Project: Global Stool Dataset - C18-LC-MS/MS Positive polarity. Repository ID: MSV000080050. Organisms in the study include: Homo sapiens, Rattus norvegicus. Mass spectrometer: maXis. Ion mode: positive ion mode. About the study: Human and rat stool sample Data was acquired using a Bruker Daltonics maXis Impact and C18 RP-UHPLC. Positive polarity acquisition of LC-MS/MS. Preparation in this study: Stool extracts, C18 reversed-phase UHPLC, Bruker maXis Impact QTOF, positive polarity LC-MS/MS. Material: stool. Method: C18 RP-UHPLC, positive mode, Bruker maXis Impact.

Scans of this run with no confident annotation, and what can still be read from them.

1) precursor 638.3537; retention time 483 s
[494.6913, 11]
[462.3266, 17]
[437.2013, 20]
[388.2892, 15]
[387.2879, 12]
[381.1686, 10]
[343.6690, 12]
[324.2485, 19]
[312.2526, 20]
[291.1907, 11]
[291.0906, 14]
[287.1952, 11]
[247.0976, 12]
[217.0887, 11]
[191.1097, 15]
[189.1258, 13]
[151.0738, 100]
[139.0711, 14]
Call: Ion C33H52NO11+, likely [M+H]+ of C33H51NO11; structure open. This scan alone may not settle the call. Estimated probability 0.72.
Fragment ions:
151.0738: C9H11O2+
189.1258: C13H17O+
217.0887: C16H11N+•
247.0976: C14H15O4+
291.0906: C8H19O11+
312.2526: C18H34NO3+
387.2879: C25H39O3+
437.2013: C19H33O11+

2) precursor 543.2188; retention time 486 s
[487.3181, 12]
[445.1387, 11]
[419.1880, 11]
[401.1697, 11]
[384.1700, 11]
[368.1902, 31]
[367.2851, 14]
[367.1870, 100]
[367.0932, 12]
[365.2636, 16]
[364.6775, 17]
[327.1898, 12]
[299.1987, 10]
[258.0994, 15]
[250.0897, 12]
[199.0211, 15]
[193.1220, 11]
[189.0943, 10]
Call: Best ion formula, uncertain: C27H36NaO10+. Estimated probability 0.80.
Fragment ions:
193.1220: C12H17O2+
199.0211: C6H8NaO6+
258.0994: C17H15NaO+•
367.1870: C21H28NaO4+

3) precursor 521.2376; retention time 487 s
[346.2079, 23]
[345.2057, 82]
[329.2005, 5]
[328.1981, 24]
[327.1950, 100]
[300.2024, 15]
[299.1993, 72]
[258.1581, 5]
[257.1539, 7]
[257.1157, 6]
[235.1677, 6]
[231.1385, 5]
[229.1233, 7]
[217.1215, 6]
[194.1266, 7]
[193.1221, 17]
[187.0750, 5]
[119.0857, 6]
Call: [M+H]+ of C27H36O10; a weak lead is CCCCCc1cc(O)c2c(c1)OC(C)(C)C1CCC(C(=O)OC3OC(C(=O)O)C(O)C(O)C3O)=CC21 or something close to it. Estimated probability 0.50.
Fragment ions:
119.0857: C9H11+
187.0750: C12H11O2+
193.1221: C12H17O2+
217.1215: C14H17O2+
229.1233: C15H17O2+
231.1385: C15H19O2+
235.1677: C15H23O2+
257.1157: C16H17O3+
257.1539: C17H21O2+
299.1993: C20H27O2+
327.1950: C21H27O3+
345.2057: C21H29O4+
Structure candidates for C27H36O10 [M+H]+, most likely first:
0.38 CCCCCc1cc(O)c2c(c1)OC(C)(C)C1CCC(C(=O)OC3OC(C(=O)O)C(O)C(O)C3O)=CC21
0.05 CCCCCc1cc(OC2OC(C(=O)O)C(O)C(O)C2O)c2c(c1)OC(C)(C)C1CCC(C(=O)O)=CC21
0.57 not listed

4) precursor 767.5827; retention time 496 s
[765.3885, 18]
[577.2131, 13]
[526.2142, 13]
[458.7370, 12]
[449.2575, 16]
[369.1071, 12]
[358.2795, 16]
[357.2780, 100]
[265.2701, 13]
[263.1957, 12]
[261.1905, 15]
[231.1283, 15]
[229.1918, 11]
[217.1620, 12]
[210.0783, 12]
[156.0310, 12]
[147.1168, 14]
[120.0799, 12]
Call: Low-mass fragments fit 147.1168 C11H15+, 120.0799 C8H10N+.

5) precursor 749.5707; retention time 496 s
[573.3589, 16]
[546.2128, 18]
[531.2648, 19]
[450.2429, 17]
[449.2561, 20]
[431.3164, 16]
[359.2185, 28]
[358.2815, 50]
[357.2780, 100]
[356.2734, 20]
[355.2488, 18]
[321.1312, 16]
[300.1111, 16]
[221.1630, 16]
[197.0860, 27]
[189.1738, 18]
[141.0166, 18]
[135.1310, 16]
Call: Best ion formula, uncertain: C48H77O6+. Some main peaks are unassigned, so the spectrum may be mixed.

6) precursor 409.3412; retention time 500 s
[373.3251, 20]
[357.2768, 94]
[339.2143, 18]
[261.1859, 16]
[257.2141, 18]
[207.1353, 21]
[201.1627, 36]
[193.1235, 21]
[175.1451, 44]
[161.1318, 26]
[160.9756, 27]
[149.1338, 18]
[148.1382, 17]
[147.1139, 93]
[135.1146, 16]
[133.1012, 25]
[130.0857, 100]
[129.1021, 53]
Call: Ion formula C24H45N2O3+; adduct and structure open. This scan alone may not settle the call.

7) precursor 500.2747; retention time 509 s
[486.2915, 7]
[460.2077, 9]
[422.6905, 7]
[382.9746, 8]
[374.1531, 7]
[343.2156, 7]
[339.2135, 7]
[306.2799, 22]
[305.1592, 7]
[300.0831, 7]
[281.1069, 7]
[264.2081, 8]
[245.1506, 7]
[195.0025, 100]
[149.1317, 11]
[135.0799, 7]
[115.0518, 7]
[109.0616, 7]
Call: Low-mass fragments fit 149.1317 C11H17+.

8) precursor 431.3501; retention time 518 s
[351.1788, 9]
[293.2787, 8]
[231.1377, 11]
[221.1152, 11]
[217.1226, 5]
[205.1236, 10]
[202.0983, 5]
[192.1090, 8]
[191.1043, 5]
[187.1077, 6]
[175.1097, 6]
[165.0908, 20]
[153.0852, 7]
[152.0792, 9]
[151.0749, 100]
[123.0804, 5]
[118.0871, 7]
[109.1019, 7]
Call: Best ion formula, uncertain: C28H47O3+. Estimated probability 0.63.
Fragment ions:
109.1019: C8H13+
123.0804: C8H11O+
151.0749: C9H11O2+
165.0908: C10H13O2+
217.1226: C14H17O2+
221.1152: C13H17O3+
231.1377: C15H19O2+

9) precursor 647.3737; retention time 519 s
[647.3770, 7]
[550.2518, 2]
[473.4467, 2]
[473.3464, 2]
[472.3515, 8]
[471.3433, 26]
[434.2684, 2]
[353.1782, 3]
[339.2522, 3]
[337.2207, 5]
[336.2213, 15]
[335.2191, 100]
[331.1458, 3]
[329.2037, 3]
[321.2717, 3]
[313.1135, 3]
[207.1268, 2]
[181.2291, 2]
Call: Best ion formula, uncertain: C34H56NaO10+. This scan alone may not settle the call. Estimated probability 0.77.
Fragment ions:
471.3433: C28H48NaO4+
647.3770: C34H56NaO10+ (precursor)

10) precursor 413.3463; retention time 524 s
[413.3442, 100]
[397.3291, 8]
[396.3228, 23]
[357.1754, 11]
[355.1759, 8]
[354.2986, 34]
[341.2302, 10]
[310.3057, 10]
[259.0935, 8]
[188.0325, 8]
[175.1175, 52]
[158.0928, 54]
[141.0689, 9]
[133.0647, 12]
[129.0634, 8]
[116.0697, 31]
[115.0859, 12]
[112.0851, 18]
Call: [M+H]+ of C22H44N4O3; a weak lead is C16:0 N-Acyl Arginine, CCCCCCCCCCCCCCCC(=O)NC(CCCN=C(N)N)C(=O)O or something close to it. Estimated probability 0.59.
Fragment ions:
115.0859: C5H11N2O+
116.0697: C5H10NO2+
133.0647: C9H9O+
141.0689: C11H9+
158.0928: C6H12N3O2+
175.1175: C6H15N4O2+
354.2986: C21H40NO3+
396.3228: C22H42N3O3+
413.3442: C22H45N4O3+ (precursor)
Structure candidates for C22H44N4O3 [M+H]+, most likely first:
0.37 C16:0 N-Acyl Arginine, CCCCCCCCCCCCCCCC(=O)NC(CCCN=C(N)N)C(=O)O
0.63 not listed

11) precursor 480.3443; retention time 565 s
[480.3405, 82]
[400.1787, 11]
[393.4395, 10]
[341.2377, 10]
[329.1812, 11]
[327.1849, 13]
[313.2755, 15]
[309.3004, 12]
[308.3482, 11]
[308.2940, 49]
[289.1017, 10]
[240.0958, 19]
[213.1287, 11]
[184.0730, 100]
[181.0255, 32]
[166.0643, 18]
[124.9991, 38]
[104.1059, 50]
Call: Ion C24H51NO6P+, likely [M+H]+ of C24H50NO6P; structure open. Class: Glycerophospholipids. Estimated probability 0.82.
Fragment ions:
104.1059: C5H14NO+
124.9991: C2H6O4P+
181.0255: C5H10O5P+
184.0730: C5H15NO4P+
308.2940: C20H38NO+
313.2755: C22H35N+•
480.3405: C24H51NO6P+ (precursor)

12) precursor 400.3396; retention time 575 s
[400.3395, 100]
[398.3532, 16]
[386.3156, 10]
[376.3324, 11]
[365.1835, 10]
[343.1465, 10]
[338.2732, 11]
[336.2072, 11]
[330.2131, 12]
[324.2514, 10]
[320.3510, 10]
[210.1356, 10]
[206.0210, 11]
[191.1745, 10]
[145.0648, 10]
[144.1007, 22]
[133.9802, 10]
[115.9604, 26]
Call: Ion formula C23H46NO4+; adduct and structure open. This scan alone may not settle the call.

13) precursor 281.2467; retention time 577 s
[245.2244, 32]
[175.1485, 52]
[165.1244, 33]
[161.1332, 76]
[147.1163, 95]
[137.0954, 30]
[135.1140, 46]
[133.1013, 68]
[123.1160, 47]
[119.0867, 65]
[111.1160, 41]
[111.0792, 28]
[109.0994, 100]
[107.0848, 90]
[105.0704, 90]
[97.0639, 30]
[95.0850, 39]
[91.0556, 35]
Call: Ion formula C18H33O2+; adduct and structure open. Class: Fatty Acyls. Estimated probability 1.00.
Fragment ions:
95.0850: C7H11+
97.0639: C6H9O+
105.0704: C8H9+
107.0848: C8H11+
111.0792: C7H11O+
111.1160: C8H15+
123.1160: C9H15+
133.1013: C10H13+
137.0954: C9H13O+
147.1163: C11H15+
245.2244: C18H29+

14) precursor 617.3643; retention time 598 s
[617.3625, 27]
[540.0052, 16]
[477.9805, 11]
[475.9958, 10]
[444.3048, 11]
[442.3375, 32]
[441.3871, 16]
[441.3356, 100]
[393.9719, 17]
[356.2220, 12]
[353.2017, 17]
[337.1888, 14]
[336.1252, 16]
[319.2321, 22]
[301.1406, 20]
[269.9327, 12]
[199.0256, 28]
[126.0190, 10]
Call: Best ion formula, uncertain: C33H54NaO9+.

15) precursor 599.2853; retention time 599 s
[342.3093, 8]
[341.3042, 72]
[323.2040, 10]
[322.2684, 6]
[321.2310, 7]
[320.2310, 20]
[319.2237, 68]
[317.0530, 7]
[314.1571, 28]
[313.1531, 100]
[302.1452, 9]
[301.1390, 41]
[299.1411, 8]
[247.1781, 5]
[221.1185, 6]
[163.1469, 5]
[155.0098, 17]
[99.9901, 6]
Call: Best ion formula, uncertain: C34H39N4O6+. This scan alone may not settle the call.

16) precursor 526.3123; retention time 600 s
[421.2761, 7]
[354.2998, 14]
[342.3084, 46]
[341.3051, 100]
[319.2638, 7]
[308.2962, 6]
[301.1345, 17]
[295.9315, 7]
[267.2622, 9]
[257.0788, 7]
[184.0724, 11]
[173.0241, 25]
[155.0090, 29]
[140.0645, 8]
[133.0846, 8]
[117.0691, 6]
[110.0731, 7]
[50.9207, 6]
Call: A weak lead: LPS 18:0, C24H48NO9P, [M+H]+. Estimated probability 0.65.
Fragment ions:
117.0691: C9H9+
133.0846: C6H13O3+
155.0090: C3H8O5P+
184.0724: C5H15NO4P+
308.2962: C20H38NO+
319.2638: C21H35O2+
341.3051: C21H41O3+
354.2998: C21H40NO3+

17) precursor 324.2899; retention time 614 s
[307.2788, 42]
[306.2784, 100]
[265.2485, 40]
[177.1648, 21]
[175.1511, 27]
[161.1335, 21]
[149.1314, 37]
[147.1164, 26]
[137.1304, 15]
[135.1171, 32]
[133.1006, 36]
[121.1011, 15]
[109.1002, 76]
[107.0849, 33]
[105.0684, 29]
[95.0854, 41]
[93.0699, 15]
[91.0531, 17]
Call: A weak lead: NAE 18:2, C20H37NO2, [M+H]+. Estimated probability 0.51.
Fragment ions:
91.0531: C7H7+
93.0699: C7H9+
95.0854: C7H11+
107.0849: C8H11+
109.1002: C8H13+
121.1011: C9H13+
133.1006: C10H13+
135.1171: C10H15+
147.1164: C11H15+
149.1314: C11H17+
306.2784: C20H36NO+

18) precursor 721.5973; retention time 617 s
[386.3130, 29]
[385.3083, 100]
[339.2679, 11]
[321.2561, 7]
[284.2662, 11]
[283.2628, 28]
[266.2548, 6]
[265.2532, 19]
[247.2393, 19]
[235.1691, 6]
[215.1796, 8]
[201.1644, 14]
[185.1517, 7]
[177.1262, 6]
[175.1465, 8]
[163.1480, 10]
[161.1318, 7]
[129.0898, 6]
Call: Low-mass fragments fit 163.1480 C12H19+, 161.1318 C12H17+.

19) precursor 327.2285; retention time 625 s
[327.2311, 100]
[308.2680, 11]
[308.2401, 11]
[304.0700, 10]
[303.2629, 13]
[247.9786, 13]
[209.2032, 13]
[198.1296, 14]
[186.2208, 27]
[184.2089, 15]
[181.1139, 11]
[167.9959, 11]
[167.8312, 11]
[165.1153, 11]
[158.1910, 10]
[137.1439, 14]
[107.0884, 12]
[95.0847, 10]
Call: Best ion formula, uncertain: C20H32NaO2+. This scan alone may not settle the call. Some main peaks are unassigned, so the spectrum may be mixed.

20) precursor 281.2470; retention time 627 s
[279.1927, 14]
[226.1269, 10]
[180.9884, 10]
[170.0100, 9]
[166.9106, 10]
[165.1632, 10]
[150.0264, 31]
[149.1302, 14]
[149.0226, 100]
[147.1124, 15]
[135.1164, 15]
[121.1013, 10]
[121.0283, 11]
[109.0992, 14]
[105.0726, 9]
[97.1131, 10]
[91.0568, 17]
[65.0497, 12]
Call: Best ion formula, uncertain: C18H33O2+. Some main peaks are unassigned, so the spectrum may be mixed.

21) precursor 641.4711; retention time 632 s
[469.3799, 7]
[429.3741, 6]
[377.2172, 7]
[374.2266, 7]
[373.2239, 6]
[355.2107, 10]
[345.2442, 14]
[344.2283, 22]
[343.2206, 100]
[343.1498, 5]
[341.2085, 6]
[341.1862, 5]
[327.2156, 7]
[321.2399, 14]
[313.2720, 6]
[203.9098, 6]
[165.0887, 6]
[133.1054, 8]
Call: Best ion formula, uncertain: C38H66NaO6+. This scan alone may not settle the call. Some main peaks are unassigned, so the spectrum may be mixed.

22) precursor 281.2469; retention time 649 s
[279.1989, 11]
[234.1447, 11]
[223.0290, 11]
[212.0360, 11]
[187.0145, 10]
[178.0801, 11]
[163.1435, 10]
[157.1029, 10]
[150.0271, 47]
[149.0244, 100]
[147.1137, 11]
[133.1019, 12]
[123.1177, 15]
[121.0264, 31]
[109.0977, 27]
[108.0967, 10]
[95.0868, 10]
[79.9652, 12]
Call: Best ion formula, uncertain: C18H33O2+. Some main peaks are unassigned, so the spectrum may be mixed.

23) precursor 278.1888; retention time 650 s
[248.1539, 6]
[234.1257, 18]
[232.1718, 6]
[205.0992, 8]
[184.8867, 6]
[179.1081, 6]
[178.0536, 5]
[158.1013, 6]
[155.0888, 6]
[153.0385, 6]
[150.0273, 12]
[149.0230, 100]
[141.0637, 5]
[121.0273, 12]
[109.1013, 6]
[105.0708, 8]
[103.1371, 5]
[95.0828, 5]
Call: Best ion formula, uncertain: C20H24N+. This scan alone may not settle the call. Some main peaks are unassigned, so the spectrum may be mixed.

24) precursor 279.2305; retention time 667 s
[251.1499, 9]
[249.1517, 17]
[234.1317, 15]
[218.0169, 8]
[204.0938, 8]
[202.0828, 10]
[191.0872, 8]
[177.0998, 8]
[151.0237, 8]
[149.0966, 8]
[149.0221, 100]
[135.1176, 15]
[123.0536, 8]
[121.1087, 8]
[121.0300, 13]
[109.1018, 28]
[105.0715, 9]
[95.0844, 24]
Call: Best ion formula, uncertain: C18H31O2+. Some main peaks are unassigned, so the spectrum may be mixed.

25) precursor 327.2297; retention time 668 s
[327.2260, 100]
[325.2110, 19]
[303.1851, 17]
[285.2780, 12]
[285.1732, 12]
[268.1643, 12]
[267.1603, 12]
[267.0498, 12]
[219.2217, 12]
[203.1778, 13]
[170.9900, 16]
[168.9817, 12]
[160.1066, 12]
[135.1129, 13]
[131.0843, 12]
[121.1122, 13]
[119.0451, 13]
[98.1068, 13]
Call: Best ion formula, uncertain: C20H32NaO2+. Some main peaks are unassigned, so the spectrum may be mixed.
